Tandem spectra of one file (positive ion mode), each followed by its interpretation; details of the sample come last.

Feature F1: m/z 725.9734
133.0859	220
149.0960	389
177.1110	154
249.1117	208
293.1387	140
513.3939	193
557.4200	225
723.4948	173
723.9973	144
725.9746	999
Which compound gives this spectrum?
Formula: undetermined. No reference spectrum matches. tR 730 s.

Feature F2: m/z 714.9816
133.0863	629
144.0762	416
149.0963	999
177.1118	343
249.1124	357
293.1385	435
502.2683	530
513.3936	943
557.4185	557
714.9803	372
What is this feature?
Small ions: 149.0963 C10H13O+, 144.0762 C5H10N3O2+, 133.0863 C6H13O3+. Commonly read as 133.0863 (polyethylene glycol unit), though other structures fit. Formula: undetermined. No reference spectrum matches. tR 731 s.

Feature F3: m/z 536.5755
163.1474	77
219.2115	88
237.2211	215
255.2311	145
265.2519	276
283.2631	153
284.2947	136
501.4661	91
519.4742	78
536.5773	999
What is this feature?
C36H74NO+; most likely C36H73NO as [M+H]+. No structure assigned. This scan alone may not settle the call. tR 732 s.
Chance of each structure for C36H73NO [M+H]+: N-octadecyloctadecanamide, CCCCCCCCCCCCCCCCCCNC(=O)CCCCCCCCCCCCCCCCC, p=25%; N-octadecan-3-yloctadecanamide, CCCCCCCCCCCCCCCCCC(=O)NC(CC)CCCCCCCCCCCCCCC, p=3%; something else, p=72%
Peaks: 163.1474 = C12H19+; 219.2115 = C16H27+; 237.2211 = C16H29O+; 265.2519 = C18H33O+; 284.2947 = C18H38NO+; 536.5773 = C36H74NO+ precursor

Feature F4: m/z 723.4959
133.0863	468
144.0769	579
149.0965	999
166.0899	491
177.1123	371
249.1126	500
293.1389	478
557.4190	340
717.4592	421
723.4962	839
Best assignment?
Small ions: 149.0965 C10H13O+, 133.0863 C6H13O3+. Commonly read as 133.0863 (polyethylene glycol unit), though other structures fit. Tentative formulas, best first: C41H72O8P+, score 0.28. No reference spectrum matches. tR 732 s.

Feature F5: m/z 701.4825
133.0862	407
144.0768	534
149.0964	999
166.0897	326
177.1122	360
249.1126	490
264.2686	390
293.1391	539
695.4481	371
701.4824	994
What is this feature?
Small ions: 149.0964 C10H13O+, 133.0862 C6H13O3+. Commonly read as 133.0862 (polyethylene glycol unit), though other structures fit. Formula: undetermined. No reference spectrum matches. tR 733 s.

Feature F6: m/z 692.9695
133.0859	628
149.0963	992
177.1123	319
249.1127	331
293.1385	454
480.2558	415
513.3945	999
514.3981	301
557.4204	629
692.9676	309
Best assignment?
Small ions: 149.0963 C10H13O+. Formula: undetermined. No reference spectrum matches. tR 733 s.

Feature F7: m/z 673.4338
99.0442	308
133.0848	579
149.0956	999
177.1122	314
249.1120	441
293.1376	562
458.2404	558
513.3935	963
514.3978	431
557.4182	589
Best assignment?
Small ions: 99.0442 C5H7O2+. Formula: undetermined. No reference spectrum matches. tR 735 s.

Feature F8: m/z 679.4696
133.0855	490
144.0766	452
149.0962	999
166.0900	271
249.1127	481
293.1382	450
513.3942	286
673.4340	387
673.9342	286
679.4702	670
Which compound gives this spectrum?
Small ions: 149.0962 C10H13O+. Formula: undetermined. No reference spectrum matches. tR 735 s.

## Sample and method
Organism or sample type: Homo sapiens
Acquired on: maXis
Study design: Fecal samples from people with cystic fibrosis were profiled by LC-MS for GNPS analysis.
Material: feces
Clinical group: cystic fibrosis
Study: CF Fecal study
MassIVE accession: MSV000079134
